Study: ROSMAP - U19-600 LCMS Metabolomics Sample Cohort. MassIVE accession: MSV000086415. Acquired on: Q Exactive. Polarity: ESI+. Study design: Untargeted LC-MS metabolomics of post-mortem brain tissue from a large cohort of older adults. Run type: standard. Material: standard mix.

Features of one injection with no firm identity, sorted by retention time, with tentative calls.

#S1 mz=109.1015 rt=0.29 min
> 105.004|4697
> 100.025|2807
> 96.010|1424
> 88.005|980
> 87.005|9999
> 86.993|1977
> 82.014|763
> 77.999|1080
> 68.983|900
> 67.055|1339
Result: Ion formula probably C8H13+. Possibly formed in the source. Some main peaks are unassigned, so the spectrum may be mixed.

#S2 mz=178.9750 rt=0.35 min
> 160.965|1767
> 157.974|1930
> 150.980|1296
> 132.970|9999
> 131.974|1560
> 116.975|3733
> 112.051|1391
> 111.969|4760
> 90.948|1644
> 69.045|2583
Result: Likely inorganic or metal-containing ion. Estimated probability 0.80.

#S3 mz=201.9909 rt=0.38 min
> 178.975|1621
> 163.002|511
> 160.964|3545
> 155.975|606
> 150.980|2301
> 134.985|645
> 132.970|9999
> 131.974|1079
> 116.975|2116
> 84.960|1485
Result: Likely inorganic or metal-containing ion. Estimated probability 0.80.
